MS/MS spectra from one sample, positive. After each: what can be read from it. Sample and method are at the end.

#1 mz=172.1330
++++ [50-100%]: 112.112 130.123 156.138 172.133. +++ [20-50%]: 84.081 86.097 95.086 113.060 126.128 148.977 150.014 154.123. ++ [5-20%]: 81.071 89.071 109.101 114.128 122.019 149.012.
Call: Composition C9H18NO2+; not identified further. Possibly formed in the source. Observed at 1.8 min.
Peaks: m/z 81.071 C6H9+ loss of C3H9NO2; m/z 84.081 C5H10N+ loss of C4H8O2; m/z 86.097 C5H12N+ loss of C4H6O2; m/z 95.086 C7H11+ loss of C2H7NO2; m/z 109.101 C8H13+ loss of CH5NO2; m/z 112.112 C7H14N+ loss of C2H4O2; m/z 113.060 C6H9O2+ loss of C3H9N; m/z 114.128 C7H16N+ loss of C2H2O2; m/z 126.128 C8H16N+ loss of CH2O2; m/z 130.123 C7H16NO+ loss of C2H2O; m/z 154.123 C9H16NO+ loss of H2O; m/z 172.133 C9H18NO2+ precursor

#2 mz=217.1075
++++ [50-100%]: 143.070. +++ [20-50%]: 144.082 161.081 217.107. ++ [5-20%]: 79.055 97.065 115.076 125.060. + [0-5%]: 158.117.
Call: Ion formula probably C10H17O5+. Observed at 1.8 min.
Peaks: m/z 79.055 C6H7+; m/z 97.065 C6H9O+; m/z 115.076 C6H11O2+; m/z 125.060 C7H9O2+ loss of C3H8O3; m/z 143.070 C7H11O3+ loss of C3H6O2; m/z 161.081 C7H13O4+ loss of C3H4O; m/z 217.107 C10H17O5+ precursor

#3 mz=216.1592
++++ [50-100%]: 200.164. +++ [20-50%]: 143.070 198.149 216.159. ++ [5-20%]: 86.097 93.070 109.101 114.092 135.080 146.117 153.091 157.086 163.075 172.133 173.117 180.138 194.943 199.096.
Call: Likely formula C11H21NO3 ([M+H]+, ion C11H22NO3+). Observed at 1.9 min.
Peaks: m/z 86.097 C5H12N+; m/z 93.070 C7H9+; m/z 109.101 C8H13+; m/z 114.092 C6H12NO+; m/z 135.080 C9H11O+ loss of C2H11NO2; m/z 143.070 C7H11O3+ loss of C4H11N; m/z 146.117 C7H16NO2+ loss of C4H6O; m/z 153.091 C9H13O2+ loss of C2H9NO; m/z 157.086 C8H13O3+ loss of C3H9N; m/z 172.133 C9H18NO2+ loss of C2H4O; m/z 173.117 C9H17O3+ loss of C2H5N; m/z 180.138 C11H18NO+ loss of 2 H2O; m/z 198.149 C11H20NO2+ loss of H2O; m/z 216.159 C11H22NO3+ precursor

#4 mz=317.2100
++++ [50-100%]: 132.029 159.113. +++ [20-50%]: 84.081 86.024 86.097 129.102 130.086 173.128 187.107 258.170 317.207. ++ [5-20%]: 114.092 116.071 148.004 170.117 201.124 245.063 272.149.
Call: Fragments with one fitting formula: 129.102 C6H13N2O+, 116.071 C5H10NO2+, 114.092 C6H12NO+, 86.097 C5H12N+, 86.024 C3H4NO2+, 84.081 C5H10N+. No formula scored well. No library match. Observed at 1.8 min.

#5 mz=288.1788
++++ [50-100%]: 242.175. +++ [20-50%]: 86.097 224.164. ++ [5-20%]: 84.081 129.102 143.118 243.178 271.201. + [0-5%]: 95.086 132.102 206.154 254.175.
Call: Neutral losses: CH2O2 to 242.175, CH2O2 + H2O to 224.164. Fragments with one fitting formula: 129.102 C6H13N2O+, 86.097 C5H12N+, 84.081 C5H10N+. No formula scored well. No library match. Observed at 1.8 min.

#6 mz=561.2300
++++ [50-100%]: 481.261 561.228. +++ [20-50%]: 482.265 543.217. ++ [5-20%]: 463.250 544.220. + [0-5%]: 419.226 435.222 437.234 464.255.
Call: Likely formula C20H43O14P ([M+Na]+, ion C20H43NaO14P+). Observed at 1.9 min.
Candidates for C20H43O14P [M+Na]+, with the chance of each: O=P(O)(O)OCCOCCOCCOCCOCCOCCOCCOCCOCCOCCO (in silico): 16%; none of these: 84%
Peaks: m/z 419.226 C18H36NaO9+; m/z 435.222 C18H36NaO10+; m/z 463.250 C20H40NaO10+ loss of H3PO4; m/z 481.261 C20H42NaO11+ loss of HPO3; m/z 543.217 C20H41NaO13P+ loss of H2O; m/z 561.228 C20H43NaO14P+ precursor

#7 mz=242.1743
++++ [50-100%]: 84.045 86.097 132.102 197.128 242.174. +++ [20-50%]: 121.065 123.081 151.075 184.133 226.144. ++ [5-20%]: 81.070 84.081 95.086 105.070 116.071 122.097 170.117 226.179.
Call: Candidate ion formulas, none certain: C13H24NO3+ (score 0.88, explains 77%). Top candidate: [M+H]+ of C13H23NO3. Assuming C13H24NO3+: main product ions: 226.144 C12H20NO3+, 184.133 C10H18NO2+, 170.117 C9H16NO2+, 132.102 C6H14NO2+, 123.081 C8H11O+, 122.097 C8H12N+, 121.065 C8H9O+, 116.071 C5H10NO2+, 105.070 C8H9+, 95.086 C7H11+, 86.097 C5H12N+, 84.081 C5H10N+, 84.045 C4H6NO+, 81.070 C6H9+. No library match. Observed at 1.9 min.

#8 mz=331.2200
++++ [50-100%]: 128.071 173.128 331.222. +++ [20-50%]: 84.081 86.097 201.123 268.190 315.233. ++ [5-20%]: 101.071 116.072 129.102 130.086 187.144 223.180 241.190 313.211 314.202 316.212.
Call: Neutral losses: H2O to 313.211. Fragments with one fitting formula: 129.102 C6H13N2O+, 128.071 C6H10NO2+, 101.071 C4H9N2O+, 86.097 C5H12N+, 84.081 C5H10N+. No formula scored well. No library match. Observed at 1.8 min.

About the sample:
Sample origin: Homo sapiens
MS platform: Q Exactive
Preparation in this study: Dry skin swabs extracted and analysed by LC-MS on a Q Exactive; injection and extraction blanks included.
Time: 18 days since placement
Material: skin swab, left hip (dry swab)
Clinical group: post rupture
Project: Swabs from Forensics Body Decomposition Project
Keywords: Corpse, Swab, Decomposition
